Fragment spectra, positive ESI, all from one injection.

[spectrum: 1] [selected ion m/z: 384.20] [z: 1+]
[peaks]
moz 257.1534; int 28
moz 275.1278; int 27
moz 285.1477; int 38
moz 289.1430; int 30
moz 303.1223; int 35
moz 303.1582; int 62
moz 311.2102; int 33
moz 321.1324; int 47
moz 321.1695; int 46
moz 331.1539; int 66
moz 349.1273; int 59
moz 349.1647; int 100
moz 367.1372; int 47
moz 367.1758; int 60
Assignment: No formula scored well. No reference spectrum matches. RT 361 s.

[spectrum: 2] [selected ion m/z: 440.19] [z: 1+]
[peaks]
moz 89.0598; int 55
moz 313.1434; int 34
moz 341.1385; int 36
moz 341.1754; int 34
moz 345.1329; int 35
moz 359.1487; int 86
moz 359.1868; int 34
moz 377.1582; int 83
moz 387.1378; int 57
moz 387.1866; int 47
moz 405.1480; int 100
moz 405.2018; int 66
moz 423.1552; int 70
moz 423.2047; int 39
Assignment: Low-mass fragments fit 89.0598 C4H9O2+. No formula scored well. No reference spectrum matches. RT 361 s.

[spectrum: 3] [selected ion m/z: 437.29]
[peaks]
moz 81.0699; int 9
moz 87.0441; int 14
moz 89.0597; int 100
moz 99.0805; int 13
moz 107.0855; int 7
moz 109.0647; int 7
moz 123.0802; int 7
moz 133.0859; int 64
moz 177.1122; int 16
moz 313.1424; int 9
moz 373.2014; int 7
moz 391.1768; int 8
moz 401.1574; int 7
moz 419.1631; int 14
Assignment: Low-mass fragments fit 133.0859 C6H13O3+, 123.0802 C8H11O+, 109.0647 C7H9O+, 107.0855 C8H11+, 99.0805 C6H11O+, 89.0597 C4H9O2+, 87.0441 C4H7O2+, 81.0699 C6H9+. No formula scored well. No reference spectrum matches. RT 362 s.

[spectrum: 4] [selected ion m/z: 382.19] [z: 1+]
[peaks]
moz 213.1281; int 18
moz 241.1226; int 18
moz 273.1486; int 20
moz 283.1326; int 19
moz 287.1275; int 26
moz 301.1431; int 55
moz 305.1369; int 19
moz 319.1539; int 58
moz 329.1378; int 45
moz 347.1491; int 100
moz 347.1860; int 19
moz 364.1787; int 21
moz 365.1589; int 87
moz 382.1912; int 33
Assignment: Reads as metal adduct ion. RT 362 s.

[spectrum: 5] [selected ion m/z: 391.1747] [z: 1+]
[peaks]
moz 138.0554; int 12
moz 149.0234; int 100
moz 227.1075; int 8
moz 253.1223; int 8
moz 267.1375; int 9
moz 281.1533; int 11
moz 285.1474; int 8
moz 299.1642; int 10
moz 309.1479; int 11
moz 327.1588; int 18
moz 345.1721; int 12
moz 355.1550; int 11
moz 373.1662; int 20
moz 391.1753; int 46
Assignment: Low-mass fragments fit 138.0554 C7H8NO2+. No formula scored well. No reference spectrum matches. RT 363 s.

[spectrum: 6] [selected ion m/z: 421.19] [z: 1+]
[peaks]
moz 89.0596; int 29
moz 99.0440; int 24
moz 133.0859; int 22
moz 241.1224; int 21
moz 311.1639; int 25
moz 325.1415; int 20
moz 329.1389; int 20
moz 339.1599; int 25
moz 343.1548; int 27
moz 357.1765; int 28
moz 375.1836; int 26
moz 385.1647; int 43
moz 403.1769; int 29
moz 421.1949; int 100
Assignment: Probably not a sample metabolite as such: calcium adduct ion, CaC18H36NO5Cl+. RT 365 s.

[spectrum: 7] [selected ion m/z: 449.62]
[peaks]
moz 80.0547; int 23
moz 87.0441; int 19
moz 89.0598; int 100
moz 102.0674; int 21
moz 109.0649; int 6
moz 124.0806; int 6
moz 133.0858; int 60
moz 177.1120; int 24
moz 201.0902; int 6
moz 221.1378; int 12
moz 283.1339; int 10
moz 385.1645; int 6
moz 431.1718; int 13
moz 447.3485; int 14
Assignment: Low-mass fragments fit 133.0858 C6H13O3+, 109.0649 C7H9O+, 89.0598 C4H9O2+, 87.0441 C4H7O2+. No formula scored well. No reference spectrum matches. RT 366 s.

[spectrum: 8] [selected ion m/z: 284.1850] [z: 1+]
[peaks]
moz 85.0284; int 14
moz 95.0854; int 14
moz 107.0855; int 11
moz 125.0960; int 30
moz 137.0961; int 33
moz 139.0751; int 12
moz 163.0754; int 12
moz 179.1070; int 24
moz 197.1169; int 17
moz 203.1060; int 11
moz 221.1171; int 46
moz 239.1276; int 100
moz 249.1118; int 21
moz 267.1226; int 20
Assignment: Low-mass fragments fit 137.0961 C9H13O+, 125.0960 C8H13O+, 107.0855 C8H11+, 95.0854 C7H11+, 85.0284 C4H5O2+. No formula scored well. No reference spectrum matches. RT 369 s.

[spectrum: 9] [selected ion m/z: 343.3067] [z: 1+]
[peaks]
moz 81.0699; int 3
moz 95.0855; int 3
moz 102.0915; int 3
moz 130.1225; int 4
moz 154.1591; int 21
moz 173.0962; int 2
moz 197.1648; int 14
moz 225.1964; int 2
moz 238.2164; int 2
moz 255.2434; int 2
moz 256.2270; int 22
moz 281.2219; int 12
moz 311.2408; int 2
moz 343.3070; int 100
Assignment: Low-mass fragments fit 154.1591 C10H20N+, 130.1225 C7H16NO+, 102.0915 C5H12NO+, 95.0855 C7H11+, 81.0699 C6H9+. No formula scored well. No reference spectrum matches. RT 370 s.

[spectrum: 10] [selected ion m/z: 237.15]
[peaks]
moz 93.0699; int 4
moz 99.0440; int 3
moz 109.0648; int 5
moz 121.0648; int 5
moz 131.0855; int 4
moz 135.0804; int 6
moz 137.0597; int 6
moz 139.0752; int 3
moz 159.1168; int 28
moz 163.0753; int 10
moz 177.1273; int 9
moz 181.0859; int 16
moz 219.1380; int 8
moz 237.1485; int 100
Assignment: Low-mass fragments fit 159.1168 C12H15+, 135.0804 C9H11O+, 131.0855 C10H11+, 121.0648 C8H9O+, 109.0648 C7H9O+, 99.0440 C5H7O2+, 93.0699 C7H9+. No formula scored well. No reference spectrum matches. RT 371 s.

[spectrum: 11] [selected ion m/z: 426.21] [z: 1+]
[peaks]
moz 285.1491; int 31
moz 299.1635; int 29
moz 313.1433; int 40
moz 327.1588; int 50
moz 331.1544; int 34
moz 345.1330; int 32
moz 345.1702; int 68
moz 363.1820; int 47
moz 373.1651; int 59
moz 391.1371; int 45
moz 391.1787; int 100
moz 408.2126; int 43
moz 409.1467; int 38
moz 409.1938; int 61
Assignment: No formula scored well. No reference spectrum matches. RT 372 s.

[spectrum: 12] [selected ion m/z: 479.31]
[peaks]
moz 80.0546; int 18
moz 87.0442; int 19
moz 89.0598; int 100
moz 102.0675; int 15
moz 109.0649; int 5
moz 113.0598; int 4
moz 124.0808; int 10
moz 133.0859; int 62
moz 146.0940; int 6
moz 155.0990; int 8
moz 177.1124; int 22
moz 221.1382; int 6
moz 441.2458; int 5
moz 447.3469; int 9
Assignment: Low-mass fragments fit 133.0859 C6H13O3+, 89.0598 C4H9O2+, 87.0442 C4H7O2+. No formula scored well. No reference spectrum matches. RT 373 s.

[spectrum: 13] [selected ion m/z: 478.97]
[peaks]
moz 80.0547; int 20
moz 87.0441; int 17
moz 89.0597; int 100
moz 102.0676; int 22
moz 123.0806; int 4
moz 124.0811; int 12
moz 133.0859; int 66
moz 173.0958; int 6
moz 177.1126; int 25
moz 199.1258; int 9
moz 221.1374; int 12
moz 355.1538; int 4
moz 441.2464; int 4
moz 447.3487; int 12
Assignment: Low-mass fragments fit 133.0859 C6H13O3+, 89.0597 C4H9O2+, 87.0441 C4H7O2+. No formula scored well. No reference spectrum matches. RT 373 s.

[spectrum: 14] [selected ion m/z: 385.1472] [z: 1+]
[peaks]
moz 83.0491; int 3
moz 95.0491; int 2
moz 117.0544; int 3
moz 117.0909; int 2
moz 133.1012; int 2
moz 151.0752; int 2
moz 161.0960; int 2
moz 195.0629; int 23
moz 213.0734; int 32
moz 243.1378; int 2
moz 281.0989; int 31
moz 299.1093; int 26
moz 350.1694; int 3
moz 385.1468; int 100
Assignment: Low-mass fragments fit 133.1012 C10H13+, 117.0909 C6H13O2+, 117.0544 C5H9O3+, 95.0491 C6H7O+, 83.0491 C5H7O+. No formula scored well. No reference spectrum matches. RT 375 s.

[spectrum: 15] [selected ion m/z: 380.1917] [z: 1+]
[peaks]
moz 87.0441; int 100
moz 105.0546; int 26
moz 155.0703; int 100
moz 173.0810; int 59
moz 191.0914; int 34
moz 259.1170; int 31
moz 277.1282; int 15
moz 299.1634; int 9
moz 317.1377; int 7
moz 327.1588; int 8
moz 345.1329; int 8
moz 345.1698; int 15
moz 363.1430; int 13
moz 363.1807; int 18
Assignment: Low-mass fragments fit 173.0810 C8H13O4+, 155.0703 C8H11O3+, 105.0546 C4H9O3+, 87.0441 C4H7O2+. No formula scored well. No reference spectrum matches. RT 375 s.

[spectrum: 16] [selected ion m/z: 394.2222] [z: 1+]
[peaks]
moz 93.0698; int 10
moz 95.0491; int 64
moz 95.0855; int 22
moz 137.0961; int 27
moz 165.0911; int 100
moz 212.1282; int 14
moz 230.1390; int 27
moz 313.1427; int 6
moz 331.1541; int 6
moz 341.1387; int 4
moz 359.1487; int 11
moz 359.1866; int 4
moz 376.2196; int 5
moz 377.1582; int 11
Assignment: Low-mass fragments fit 137.0961 C9H13O+, 95.0855 C7H11+, 95.0491 C6H7O+, 93.0698 C7H9+. No formula scored well. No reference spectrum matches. RT 377 s.

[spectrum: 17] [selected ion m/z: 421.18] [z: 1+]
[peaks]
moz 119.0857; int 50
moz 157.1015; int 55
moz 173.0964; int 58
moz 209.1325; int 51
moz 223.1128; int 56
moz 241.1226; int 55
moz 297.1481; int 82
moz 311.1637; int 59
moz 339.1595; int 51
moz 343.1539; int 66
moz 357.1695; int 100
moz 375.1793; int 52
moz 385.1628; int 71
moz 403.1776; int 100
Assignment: Low-mass fragments fit 157.1015 C12H13+, 119.0857 C9H11+. No formula scored well. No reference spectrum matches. RT 379 s.

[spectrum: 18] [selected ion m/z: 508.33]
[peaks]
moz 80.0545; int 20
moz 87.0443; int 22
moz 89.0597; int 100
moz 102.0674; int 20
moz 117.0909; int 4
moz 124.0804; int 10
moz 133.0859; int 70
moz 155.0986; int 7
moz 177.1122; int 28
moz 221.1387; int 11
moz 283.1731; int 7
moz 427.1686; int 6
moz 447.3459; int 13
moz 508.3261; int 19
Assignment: Low-mass fragments fit 133.0859 C6H13O3+, 89.0597 C4H9O2+, 87.0443 C4H7O2+. No formula scored well. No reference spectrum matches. RT 379 s.

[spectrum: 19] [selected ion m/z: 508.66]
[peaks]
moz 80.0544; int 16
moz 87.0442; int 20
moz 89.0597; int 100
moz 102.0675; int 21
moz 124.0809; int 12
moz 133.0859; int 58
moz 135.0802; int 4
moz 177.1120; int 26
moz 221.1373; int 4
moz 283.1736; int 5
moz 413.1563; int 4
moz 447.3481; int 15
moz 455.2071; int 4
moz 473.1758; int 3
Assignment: Low-mass fragments fit 133.0859 C6H13O3+, 89.0597 C4H9O2+, 87.0442 C4H7O2+. No formula scored well. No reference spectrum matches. RT 380 s.

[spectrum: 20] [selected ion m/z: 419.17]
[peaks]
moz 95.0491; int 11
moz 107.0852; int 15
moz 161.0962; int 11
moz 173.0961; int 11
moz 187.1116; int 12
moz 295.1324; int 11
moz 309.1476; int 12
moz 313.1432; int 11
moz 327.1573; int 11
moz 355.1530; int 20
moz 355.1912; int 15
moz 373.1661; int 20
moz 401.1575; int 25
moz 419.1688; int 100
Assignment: Low-mass fragments fit 107.0852 C8H11+, 95.0491 C6H7O+. No formula scored well. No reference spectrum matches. RT 381 s.

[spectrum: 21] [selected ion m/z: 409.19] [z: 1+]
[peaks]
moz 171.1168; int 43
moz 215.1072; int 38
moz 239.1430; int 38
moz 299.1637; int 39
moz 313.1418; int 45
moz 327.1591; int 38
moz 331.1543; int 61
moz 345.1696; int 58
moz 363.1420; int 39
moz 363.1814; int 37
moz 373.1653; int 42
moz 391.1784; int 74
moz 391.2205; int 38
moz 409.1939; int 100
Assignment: Probably not a sample metabolite as such: calcium adduct ion, CaC17H36NO5Cl+. This scan alone may not settle the call. RT 382 s.

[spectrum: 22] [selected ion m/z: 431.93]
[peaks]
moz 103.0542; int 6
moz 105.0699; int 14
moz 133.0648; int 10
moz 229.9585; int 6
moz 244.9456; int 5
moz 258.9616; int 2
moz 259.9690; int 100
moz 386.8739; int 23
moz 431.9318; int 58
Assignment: Reads as inorganic or metal-containing ion. RT 382 s.

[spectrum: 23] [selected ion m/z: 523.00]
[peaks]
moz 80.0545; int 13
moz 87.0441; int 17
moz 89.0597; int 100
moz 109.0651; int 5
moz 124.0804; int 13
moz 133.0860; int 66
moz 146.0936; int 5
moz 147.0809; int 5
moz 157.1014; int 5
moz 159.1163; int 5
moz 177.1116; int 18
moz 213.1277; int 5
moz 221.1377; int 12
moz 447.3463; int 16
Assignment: Low-mass fragments fit 159.1163 C12H15+, 133.0860 C6H13O3+, 89.0597 C4H9O2+, 87.0441 C4H7O2+. No formula scored well. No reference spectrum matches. RT 383 s.

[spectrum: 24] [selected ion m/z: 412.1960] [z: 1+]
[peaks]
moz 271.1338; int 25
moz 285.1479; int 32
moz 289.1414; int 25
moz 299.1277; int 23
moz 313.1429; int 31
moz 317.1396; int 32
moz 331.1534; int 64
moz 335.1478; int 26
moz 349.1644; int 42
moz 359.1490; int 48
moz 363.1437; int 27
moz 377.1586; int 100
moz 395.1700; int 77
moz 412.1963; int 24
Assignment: No formula scored well. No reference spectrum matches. RT 384 s.

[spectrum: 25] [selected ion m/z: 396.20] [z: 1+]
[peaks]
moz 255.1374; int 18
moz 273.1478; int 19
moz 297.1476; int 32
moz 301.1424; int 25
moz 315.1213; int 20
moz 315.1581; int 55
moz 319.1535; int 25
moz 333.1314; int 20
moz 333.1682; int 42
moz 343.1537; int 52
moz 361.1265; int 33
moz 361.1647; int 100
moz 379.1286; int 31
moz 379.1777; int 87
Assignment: No formula scored well. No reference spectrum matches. RT 386 s.

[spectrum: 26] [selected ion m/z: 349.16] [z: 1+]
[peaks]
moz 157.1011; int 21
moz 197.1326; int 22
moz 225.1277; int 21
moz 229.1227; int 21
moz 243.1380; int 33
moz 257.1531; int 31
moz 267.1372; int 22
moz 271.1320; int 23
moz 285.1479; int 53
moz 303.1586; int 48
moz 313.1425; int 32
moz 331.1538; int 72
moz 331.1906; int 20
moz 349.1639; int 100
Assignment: Probably not a sample metabolite as such: calcium adduct ion, CaC14H31NO4S+. RT 387 s.

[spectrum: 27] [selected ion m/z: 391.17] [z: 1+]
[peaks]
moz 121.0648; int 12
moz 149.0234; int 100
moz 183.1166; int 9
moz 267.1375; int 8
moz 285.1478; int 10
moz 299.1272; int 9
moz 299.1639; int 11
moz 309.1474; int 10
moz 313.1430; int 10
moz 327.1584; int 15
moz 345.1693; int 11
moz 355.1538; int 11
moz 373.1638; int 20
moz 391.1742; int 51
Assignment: Probably not a sample metabolite as such: calcium adduct ion, CaC16H33NO5S+. RT 388 s.

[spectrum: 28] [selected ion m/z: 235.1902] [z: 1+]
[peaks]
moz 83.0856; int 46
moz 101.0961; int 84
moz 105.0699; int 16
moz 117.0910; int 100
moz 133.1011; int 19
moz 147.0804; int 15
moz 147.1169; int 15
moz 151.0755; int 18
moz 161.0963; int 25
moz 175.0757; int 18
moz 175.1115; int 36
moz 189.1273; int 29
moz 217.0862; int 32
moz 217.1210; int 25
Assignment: Low-mass fragments fit 117.0910 C6H13O2+, 101.0961 C6H13O+. No formula scored well. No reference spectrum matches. RT 388 s.

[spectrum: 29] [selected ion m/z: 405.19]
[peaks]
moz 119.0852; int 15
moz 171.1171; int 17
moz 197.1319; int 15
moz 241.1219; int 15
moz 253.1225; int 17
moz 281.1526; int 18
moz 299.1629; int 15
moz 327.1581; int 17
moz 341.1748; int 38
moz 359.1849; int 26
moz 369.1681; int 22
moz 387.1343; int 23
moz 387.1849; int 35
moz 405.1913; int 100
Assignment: Low-mass fragments fit 171.1171 C13H15+, 119.0852 C9H11+. No formula scored well. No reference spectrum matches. RT 388 s.

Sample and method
Source given for the study: environmental samples
Acquired on: Q Exactive
Preparation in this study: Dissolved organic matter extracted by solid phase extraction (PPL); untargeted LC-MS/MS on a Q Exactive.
This injection: material: coral reef dissolved organic matter (PPL extract); setting: coral reef incubation experiment; extract: solid phase extraction PPL
Data set: Coral reef DOM - REACTOME Hawaii 2017
